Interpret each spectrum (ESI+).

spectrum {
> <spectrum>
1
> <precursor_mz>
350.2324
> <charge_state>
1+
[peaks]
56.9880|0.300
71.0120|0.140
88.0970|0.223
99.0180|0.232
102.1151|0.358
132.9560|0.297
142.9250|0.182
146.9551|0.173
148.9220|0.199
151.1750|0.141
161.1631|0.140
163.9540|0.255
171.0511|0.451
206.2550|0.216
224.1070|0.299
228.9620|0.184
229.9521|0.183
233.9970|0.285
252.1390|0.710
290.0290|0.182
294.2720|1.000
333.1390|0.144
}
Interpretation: Tentative composition C20H32NO4+. Much of the strong signal is not assigned to this ion. It comes off at 46.4 min.

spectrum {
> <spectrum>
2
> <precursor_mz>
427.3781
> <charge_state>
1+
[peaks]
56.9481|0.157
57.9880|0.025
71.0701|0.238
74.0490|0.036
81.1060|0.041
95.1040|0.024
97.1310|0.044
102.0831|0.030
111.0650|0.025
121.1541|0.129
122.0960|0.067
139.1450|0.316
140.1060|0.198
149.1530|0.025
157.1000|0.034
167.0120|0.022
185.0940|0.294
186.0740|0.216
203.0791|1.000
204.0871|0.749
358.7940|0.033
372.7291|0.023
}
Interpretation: Ion formula C26H51O4+; adduct and structure open. A better scan would help confirm this. Much of the strong signal is not assigned to this ion. It comes off at 46.4 min.

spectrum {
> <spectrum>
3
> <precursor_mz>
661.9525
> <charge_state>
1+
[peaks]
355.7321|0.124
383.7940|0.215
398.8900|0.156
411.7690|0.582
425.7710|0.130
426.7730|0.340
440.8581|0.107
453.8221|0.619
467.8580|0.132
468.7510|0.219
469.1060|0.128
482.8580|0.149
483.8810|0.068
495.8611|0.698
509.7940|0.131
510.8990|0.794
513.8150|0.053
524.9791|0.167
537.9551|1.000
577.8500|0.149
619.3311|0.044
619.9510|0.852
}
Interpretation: Likely inorganic or metal-containing ion. It comes off at 46.4 min.

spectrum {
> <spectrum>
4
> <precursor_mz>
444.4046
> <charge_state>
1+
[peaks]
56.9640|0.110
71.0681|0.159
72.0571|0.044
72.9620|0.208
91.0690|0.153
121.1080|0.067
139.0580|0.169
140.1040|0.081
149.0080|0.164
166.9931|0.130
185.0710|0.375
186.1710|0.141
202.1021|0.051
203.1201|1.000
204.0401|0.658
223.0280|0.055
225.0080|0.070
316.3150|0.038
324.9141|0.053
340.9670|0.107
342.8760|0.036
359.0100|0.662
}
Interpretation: Tentative composition C26H54NO4+. Much of the strong signal is not assigned to this ion. It comes off at 46.4 min.

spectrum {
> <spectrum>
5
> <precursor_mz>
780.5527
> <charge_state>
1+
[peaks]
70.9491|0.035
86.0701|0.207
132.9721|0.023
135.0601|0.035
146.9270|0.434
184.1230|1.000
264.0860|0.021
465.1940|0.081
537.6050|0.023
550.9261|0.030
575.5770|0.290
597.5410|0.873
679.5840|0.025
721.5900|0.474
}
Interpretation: Tentative composition C42H80NNaO8P+. Another ion of the same compound would help confirm this. It comes off at 46.4 min.

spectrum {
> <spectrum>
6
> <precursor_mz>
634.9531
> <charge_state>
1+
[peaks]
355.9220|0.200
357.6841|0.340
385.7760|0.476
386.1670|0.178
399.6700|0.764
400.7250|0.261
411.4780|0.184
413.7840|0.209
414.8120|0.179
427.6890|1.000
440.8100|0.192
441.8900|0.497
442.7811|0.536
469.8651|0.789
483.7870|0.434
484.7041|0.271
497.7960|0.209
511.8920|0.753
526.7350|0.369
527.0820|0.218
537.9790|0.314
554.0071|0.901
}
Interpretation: Likely inorganic or metal-containing ion. It comes off at 46.4 min.

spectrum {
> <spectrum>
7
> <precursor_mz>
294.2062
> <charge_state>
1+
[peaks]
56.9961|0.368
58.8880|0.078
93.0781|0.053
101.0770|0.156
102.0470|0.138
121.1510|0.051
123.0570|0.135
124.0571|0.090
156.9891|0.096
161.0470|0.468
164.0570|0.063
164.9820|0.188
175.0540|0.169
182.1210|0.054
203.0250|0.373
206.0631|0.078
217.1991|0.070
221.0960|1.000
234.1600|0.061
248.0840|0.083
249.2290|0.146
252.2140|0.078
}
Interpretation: Tentative composition C17H28NO3+. Much of the strong signal is not assigned to this ion. It comes off at 46.4 min.

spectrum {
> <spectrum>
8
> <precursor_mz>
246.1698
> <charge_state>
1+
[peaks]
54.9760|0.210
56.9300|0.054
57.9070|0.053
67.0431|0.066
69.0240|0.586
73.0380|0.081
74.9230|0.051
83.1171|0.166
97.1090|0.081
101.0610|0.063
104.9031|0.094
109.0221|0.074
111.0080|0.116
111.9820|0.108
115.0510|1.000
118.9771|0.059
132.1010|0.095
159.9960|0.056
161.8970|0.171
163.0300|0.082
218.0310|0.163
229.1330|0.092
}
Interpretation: Tentative composition C12H24NO4+. Much of the strong signal is not assigned to this ion. It comes off at 46.4 min.

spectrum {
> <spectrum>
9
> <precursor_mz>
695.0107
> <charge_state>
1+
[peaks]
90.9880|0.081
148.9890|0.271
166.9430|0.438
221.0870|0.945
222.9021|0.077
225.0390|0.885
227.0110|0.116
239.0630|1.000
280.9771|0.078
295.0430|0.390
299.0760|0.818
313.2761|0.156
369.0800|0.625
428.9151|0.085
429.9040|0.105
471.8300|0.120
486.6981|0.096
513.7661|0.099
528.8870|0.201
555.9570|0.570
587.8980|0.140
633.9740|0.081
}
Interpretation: Likely inorganic or metal-containing ion. A better scan would help confirm this. It comes off at 46.4 min.

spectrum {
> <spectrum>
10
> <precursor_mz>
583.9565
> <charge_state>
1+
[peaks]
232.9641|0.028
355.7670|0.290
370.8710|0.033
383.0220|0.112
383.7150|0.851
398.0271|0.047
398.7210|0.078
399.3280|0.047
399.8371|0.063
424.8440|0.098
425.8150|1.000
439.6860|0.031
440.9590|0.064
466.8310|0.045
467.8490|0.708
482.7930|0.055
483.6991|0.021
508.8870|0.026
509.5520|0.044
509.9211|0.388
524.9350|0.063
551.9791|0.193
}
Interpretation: Likely inorganic or metal-containing ion. It comes off at 46.4 min.

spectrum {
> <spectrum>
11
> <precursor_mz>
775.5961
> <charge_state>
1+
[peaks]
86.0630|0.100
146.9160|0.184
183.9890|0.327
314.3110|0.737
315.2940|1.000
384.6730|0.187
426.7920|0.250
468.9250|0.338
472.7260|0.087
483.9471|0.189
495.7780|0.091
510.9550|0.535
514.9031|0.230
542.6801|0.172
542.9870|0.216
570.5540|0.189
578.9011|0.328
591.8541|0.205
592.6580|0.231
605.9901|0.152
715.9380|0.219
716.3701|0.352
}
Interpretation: Tentative composition C42H84N2O8P+. Much of the strong signal is not assigned to this ion. It comes off at 46.4 min.

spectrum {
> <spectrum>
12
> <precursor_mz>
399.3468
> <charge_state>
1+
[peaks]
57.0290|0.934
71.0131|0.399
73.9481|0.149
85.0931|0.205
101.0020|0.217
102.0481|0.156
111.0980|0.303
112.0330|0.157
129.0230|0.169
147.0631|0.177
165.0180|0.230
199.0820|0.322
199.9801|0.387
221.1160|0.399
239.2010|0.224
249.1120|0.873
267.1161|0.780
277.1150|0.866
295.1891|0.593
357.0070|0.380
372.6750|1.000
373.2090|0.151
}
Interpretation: Tentative composition C24H47O4+. Much of the strong signal is not assigned to this ion. It comes off at 46.4 min.

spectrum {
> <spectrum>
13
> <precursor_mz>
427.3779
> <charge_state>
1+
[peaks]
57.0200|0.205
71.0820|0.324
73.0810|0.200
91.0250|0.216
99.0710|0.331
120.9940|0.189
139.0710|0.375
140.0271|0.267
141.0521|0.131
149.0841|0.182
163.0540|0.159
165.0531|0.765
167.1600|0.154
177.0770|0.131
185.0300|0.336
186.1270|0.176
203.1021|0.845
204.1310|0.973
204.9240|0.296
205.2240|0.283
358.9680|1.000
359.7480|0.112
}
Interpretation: Ion formula C26H51O4+; adduct and structure open. A better scan would help confirm this. Much of the strong signal is not assigned to this ion. It comes off at 46.4 min.

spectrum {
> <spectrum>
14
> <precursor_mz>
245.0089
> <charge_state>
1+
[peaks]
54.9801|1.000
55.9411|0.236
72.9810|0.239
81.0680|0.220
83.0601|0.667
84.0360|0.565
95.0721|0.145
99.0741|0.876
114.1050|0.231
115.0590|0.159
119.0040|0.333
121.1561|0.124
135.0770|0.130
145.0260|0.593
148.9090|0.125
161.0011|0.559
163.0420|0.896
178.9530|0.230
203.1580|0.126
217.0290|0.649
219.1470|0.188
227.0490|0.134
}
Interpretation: Not annotated. It comes off at 46.4 min.

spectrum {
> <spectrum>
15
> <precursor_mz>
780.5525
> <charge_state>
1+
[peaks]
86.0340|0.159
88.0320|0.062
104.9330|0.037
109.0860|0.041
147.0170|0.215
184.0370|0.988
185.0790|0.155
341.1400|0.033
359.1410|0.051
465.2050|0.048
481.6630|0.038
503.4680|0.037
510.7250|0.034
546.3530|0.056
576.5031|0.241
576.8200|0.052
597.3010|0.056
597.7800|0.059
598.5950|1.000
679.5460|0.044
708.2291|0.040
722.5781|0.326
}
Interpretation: Tentative composition C42H80NNaO8P+. Another ion of the same compound would help confirm this. It comes off at 46.4 min.

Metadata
Sample origin: Homo sapiens
Mass spectrometer: Orbitrap Eclipse
Preparation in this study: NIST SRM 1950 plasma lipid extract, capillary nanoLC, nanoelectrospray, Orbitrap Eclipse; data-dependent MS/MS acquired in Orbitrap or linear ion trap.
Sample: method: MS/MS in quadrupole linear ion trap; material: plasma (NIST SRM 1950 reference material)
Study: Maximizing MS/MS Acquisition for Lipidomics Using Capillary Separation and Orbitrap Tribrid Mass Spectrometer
Tags: lipidomics, nanoLC, tribrid instrument
